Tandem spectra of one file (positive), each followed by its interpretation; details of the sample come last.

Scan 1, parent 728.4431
> 83.0856	2
> 89.0599	3
> 97.1012	4 = C7H13+
> 99.0440	3
> 107.0856	2
> 125.0963	4 = C8H13O+
> 189.1117	2
> 197.1173	5 = C11H17O3+
> 199.1327	2
> 201.1122	9 = C10H17O4+
> 215.1282	100 = C11H19O4+
> 229.1438	10 = C12H21O4+
> 241.1444	2
> 245.1385	1
> 259.1538	14 = C13H23O5+
> 303.1799	7 = C15H27O6+
> 347.2065	2
> 391.2329	1
> 429.2481	2
> 649.3779	1
> 693.4039	2
> 728.4378	2 = C34H66NO15+ (precursor)
Likely formula C34H62O15 ([M+NH4]+, ion C34H66NO15+). Estimated probability 0.75. Observed at 532 s.
Structure candidates for C34H62O15 [M+NH4]+, most likely first: O=C(O)CCCCCCCC(=O)OCCOCCOCCOCCOCCOCCOCCOCCOC(=O)CCCCCCCC(=O)O (in silico) (15%) | none of these (85%)

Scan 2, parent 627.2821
> 167.0617	1
> 356.7384	1
> 423.2555	1 = C28H31N4+
> 433.2392	3
> 437.2328	1
> 465.2300	3
> 467.2460	4
> 477.2283	3
> 492.2506	4 = C28H34N3O5+ (C7H5NO2 lost)
> 495.2396	3 = C30H31N4O3+ (C5H8O4 lost)
> 510.2632	4 = C33H36NO4+ (C2H3N3O3 lost)
> 533.2537	1
> 536.2426	5 = C34H34NO5+ (CH5N3O2 lost)
> 539.2292	5 = C31H31N4O5+ (C4H8O2 lost)
> 554.2533	13 = C34H36NO6+ (CH3N3O lost)
> 565.2757	4
> 567.2626	3
> 581.2764	6 = C34H37N4O5+ (CH2O2 lost)
> 583.2923	21 = C34H39N4O5+ (CO2 lost)
> 591.2573	1
> 609.2718	5 = C35H37N4O6+ (H2O lost)
> 627.2817	100 = C35H39N4O7+ (precursor)
Tentative composition C35H39N4O7+. Estimated probability 0.74. Observed at 603 s.
Structure candidates for C35H38N4O7 [M+H]+, most likely first: CCC1c2cc3[nH]c4c(c3C)C(=O)C(O)(C(=O)OC)c4c3nc(cc4[nH]c(cc(n2)C1C)c(C(C)=O)c4C)C(C)C3CCC(=O)O (19%) | none of these (81%)

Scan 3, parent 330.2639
> 76.0396	100 = C2H6NO2+
> 81.0703	11 = C6H9+
> 83.0857	14 = C6H11+
> 85.0649	11 = C5H9O+
> 88.0758	16 = C4H10NO+
> 95.0495	7 = C6H7O+
> 95.0855	12 = C7H11+
> 97.1015	18 = C7H13+
> 102.0914	4 = C5H12NO+
> 106.0864	12 = C4H12NO2+
> 109.1014	14 = C8H13+
> 113.0599	16 = C6H9O2+
> 121.1012	16 = C9H13+
> 131.0703	20 = C6H11O3+ (C12H25NO lost)
> 135.1169	15 = C10H15+ (C8H21NO4 lost)
> 171.0145	33
> 219.2110	11 = C16H27+ (C2H9NO4 lost)
> 237.2213	6 = C16H29O+ (C2H7NO3 lost)
> 239.1133	15
> 307.2119	5
> 312.2536	31 = C18H34NO3+ (H2O lost)
> 312.3263	17
Tentatively 3-hydroxyhexadecanoyl glycine, CCCCCCCCCCCCCC(O)CC(=O)NCC(=O)O or a related isomer (C18H35NO4, [M+H]+). Estimated probability 0.55. Observed at 627 s.
Structure candidates for C18H35NO4 [M+H]+, most likely first: 3-hydroxyhexadecanoyl glycine, CCCCCCCCCCCCCC(O)CC(=O)NCC(=O)O (55%) | none of these (45%)

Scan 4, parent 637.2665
> 124.1129	3
> 156.0938	3
> 158.9314	3
> 177.0882	5
> 435.0039	3
> 498.2031	3
> 501.2259	3
> 503.2372	5
> 516.2197	4
> 517.1840	4
> 531.2380	5
> 533.1514	6
> 534.9357	4
> 547.2331	30 = C33H31N4O4+ (C3H6O3 lost)
> 559.2326	5
> 575.2291	96 = C34H31N4O5+ (C2H6O2 lost)
> 577.2504	32
> 579.3496	3
> 587.2309	25 = C35H31N4O5+ (CH6O2 lost)
> 605.2375	12
> 619.2553	5 = C36H35N4O6+ (H2O lost)
> 637.2642	100 = C36H37N4O7+ (precursor)
Tentative composition C36H37N4O7+. The call may need more than this one scan. Estimated probability 0.69. Observed at 643 s.

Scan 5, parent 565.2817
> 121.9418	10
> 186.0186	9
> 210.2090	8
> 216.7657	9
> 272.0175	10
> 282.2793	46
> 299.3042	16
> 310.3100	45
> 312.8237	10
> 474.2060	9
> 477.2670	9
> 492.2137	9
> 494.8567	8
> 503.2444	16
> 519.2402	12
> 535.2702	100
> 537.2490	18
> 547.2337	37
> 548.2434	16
Mass differences fit C2H4 to 537.2490, CH2O to 535.2702, C2H6O to 519.2402. Observed at 662 s.

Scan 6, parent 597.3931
> 105.0700	9 = C8H9+
> 107.0856	21 = C8H11+
> 119.0855	18 = C9H11+
> 121.1010	18 = C9H13+
> 131.0859	9 = C10H11+
> 133.1011	10 = C10H13+
> 143.0858	17 = C11H11+
> 145.1013	16 = C11H13+
> 151.0755	9 = C9H11O2+
> 157.1013	18 = C12H13+
> 159.1172	10 = C12H15+
> 165.0912	26 = C10H13O2+
> 183.1163	8 = C14H15+
> 195.1171	9 = C15H15+
> 197.1323	8 = C15H17+
> 203.1434	10 = C14H19O+
> 207.1377	8 = C13H19O2+
> 221.1539	41 = C14H21O2+
> 223.1487	9 = C17H19+
> 286.1921	9 = C19H26O2+•
> 505.3321	36 = C33H45O4+ (C7H8 lost)
> 597.3936	100 = C40H53O4+ (precursor)
Tentative composition C40H53O4+. Estimated probability 0.86. Observed at 692 s.

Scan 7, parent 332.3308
> 91.0543	43 = C7H7+
> 240.2686	26 = C16H34N+ (C7H8 lost)
> 332.3311	100 = C23H42N+ (precursor)
Benzyl-dimethyl-tetradecylammonium, CCCCCCCCCCCCCC[N+](C)(C)Cc1ccccc1 or a close isomer (C23H42N, [M]+). Likely class: Benzene and substituted derivatives. Estimated probability 0.97. Observed at 761 s.
Structure candidates for C23H42N [M]+, most likely first: Benzyl-dimethyl-tetradecylammonium, CCCCCCCCCCCCCC[N+](C)(C)Cc1ccccc1 (97%) | none of these (3%)

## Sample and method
Source given for the study: environmental samples
MS platform: Q Exactive
Study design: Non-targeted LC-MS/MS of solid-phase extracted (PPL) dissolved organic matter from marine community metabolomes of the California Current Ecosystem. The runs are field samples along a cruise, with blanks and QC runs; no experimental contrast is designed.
Material: seawater dissolved organic matter
Method: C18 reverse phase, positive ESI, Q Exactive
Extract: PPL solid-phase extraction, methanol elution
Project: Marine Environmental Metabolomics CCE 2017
